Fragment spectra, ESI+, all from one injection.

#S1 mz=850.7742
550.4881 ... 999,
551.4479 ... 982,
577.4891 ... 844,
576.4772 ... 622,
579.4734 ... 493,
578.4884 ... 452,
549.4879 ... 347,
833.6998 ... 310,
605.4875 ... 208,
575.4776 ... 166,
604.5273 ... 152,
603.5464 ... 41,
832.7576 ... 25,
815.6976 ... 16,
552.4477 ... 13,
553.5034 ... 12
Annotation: Ion formula probably C53H102NO6+. The selected precursor is its M+2 isotope peak. RT 27.5 min.

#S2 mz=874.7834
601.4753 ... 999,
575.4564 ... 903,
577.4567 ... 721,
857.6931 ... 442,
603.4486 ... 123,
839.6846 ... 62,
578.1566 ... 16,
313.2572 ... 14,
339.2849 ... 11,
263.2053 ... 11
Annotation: Ion formula C55H104NO6+; adduct and structure open. A better scan would help confirm this. Much of the strong signal is not assigned to this ion. RT 27.6 min.

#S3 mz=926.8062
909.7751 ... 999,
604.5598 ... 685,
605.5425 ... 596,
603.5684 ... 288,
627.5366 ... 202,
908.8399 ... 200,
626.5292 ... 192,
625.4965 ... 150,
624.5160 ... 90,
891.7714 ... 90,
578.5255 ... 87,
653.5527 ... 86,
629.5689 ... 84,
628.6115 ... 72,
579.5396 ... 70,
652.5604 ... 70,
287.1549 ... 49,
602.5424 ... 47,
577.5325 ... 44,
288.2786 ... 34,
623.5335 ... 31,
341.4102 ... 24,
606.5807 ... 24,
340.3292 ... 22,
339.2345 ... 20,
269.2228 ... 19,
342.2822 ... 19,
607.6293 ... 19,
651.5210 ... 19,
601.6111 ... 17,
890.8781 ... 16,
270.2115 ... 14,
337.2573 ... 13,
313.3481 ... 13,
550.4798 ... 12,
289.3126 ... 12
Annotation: Ion formula probably C59H106NO6+. The selected precursor is its M+2 isotope peak. RT 27.5 min.

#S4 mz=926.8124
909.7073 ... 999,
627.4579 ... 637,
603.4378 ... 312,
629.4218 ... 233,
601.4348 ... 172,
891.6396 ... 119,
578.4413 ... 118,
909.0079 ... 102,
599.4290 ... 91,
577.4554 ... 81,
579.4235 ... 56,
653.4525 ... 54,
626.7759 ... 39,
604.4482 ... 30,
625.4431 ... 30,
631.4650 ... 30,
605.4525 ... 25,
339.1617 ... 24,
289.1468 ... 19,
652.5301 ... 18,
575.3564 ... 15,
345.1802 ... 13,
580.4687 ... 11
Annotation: Ion formula C59H108NO6+; adduct and structure open. A better scan would help confirm this. Much of the strong signal is not assigned to this ion. RT 27.7 min.

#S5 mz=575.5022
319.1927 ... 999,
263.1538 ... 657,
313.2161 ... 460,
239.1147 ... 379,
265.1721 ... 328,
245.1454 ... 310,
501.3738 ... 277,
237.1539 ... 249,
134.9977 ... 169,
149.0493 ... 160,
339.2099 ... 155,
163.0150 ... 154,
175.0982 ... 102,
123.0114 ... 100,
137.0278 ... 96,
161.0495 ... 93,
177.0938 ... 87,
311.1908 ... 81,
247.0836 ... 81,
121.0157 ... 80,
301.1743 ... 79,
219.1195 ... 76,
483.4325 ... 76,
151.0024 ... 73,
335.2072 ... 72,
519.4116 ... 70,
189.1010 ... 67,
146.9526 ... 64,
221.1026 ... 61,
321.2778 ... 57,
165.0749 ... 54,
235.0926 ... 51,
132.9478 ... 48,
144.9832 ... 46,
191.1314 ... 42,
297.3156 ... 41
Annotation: Ion formula C37H67O4+; adduct and structure open. A better scan would help confirm this. Much of the strong signal is not assigned to this ion. RT 27.6 min.

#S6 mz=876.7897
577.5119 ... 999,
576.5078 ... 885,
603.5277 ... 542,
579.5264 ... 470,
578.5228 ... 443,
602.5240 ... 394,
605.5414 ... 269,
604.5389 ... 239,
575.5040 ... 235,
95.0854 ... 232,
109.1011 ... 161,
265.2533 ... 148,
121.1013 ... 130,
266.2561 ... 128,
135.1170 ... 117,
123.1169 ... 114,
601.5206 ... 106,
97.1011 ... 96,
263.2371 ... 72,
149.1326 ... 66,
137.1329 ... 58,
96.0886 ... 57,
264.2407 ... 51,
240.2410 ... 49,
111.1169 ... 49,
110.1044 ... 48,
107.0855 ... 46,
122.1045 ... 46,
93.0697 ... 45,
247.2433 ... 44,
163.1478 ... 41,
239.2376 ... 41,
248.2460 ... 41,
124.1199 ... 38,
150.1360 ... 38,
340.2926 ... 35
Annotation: Ion formula probably C55H104NO6+. The selected precursor is its M+2 isotope peak. RT 27.6 min.

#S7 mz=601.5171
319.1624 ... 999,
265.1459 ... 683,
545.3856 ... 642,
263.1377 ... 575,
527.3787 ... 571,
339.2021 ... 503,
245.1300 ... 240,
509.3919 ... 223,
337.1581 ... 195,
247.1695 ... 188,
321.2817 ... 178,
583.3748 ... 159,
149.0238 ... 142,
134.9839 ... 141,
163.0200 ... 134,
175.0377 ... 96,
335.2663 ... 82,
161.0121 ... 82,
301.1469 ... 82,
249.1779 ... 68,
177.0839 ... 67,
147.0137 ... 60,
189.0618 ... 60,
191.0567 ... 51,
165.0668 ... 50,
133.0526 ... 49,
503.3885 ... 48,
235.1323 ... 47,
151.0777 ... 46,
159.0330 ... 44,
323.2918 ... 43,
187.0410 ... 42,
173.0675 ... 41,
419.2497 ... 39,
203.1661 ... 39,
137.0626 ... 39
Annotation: Ion formula probably C39H69O4+. A better scan would help confirm this. Much of the strong signal is not assigned to this ion. RT 27.6 min.

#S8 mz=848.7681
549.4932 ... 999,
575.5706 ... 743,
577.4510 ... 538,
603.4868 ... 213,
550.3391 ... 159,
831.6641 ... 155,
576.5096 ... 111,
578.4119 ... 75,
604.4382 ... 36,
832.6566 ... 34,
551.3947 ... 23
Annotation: Ion formula probably C53H102NO6+. RT 27.5 min.

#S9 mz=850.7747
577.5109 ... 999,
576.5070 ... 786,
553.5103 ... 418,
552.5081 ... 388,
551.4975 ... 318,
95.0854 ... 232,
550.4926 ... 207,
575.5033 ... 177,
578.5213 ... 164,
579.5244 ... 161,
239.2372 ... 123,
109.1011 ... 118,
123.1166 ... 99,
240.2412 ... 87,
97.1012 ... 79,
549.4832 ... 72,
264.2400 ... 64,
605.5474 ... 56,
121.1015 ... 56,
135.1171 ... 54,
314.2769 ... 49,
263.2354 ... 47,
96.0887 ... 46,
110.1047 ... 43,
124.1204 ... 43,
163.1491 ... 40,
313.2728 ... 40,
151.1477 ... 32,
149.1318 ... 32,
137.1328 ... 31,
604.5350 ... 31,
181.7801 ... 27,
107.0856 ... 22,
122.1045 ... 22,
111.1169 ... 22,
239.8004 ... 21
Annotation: Ion formula C53H102NO6+; adduct and structure open. The selected precursor is its M+2 isotope peak. RT 27.7 min.

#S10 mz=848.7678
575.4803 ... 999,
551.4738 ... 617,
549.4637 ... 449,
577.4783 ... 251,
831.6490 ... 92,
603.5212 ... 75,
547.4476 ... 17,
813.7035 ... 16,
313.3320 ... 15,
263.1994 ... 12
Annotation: Ion formula probably C53H102NO6+. A better scan would help confirm this. Much of the strong signal is not assigned to this ion. RT 27.7 min.

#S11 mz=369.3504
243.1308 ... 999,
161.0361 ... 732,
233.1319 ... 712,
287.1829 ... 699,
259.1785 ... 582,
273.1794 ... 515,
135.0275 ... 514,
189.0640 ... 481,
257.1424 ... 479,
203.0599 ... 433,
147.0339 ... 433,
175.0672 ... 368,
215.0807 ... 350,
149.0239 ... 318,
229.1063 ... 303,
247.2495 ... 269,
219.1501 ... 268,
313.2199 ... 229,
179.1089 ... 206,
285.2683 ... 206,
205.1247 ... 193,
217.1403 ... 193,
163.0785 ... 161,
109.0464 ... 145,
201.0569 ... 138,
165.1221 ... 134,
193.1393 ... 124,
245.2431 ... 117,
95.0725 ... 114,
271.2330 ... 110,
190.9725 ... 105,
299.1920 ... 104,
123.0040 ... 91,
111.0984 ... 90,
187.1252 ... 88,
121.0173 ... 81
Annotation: Ion formula C27H45+; adduct and structure open. A better scan would help confirm this. Much of the strong signal is not assigned to this ion. RT 27.5 min.

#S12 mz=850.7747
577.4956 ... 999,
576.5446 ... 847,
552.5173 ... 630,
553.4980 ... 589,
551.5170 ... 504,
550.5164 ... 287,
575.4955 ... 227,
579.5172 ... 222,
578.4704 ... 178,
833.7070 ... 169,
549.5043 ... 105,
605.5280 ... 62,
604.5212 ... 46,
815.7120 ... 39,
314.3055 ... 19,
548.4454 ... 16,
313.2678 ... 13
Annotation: Ion formula probably C53H102NO6+. The selected precursor is its M+2 isotope peak. RT 27.7 min.

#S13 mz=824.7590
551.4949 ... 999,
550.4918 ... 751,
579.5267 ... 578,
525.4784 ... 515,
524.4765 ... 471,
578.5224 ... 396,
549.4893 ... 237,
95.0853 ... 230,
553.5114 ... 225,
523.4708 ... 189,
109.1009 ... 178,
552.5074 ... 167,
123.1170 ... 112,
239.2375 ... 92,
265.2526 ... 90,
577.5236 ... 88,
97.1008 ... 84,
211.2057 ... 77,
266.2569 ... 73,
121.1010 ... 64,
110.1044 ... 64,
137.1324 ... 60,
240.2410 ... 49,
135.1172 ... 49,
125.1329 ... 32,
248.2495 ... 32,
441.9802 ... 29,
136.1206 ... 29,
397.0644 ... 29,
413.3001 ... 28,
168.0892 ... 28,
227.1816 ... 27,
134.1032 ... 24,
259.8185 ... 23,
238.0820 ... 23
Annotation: Ion formula probably C51H100NO6+. The selected precursor is its M+2 isotope peak. RT 27.6 min.

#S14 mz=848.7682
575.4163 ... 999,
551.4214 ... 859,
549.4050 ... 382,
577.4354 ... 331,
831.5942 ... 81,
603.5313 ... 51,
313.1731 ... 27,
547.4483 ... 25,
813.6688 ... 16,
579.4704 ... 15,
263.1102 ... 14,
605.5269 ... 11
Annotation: Ion formula C53H102NO6+; adduct and structure open. A better scan would help confirm this. Much of the strong signal is not assigned to this ion. RT 27.8 min.

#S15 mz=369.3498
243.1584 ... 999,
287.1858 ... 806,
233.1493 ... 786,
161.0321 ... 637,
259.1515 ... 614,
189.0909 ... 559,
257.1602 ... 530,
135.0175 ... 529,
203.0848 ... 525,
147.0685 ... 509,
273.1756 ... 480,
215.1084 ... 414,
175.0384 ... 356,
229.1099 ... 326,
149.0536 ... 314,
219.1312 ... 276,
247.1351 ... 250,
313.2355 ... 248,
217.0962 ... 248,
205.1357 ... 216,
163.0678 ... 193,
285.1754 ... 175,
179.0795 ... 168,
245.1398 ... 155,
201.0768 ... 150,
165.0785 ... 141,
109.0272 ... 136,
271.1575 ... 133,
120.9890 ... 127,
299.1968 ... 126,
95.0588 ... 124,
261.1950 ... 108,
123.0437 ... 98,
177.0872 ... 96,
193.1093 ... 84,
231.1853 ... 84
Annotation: Ion formula C27H45+; adduct and structure open. A better scan would help confirm this. Much of the strong signal is not assigned to this ion. RT 27.7 min.

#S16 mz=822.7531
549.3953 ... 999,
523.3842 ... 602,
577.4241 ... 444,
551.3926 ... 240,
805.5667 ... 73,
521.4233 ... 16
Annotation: Ion formula C51H100NO6+; adduct and structure open. A better scan would help confirm this. Much of the strong signal is not assigned to this ion. RT 27.5 min.

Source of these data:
Mass spectrometer: LTQ Velos ETD
Study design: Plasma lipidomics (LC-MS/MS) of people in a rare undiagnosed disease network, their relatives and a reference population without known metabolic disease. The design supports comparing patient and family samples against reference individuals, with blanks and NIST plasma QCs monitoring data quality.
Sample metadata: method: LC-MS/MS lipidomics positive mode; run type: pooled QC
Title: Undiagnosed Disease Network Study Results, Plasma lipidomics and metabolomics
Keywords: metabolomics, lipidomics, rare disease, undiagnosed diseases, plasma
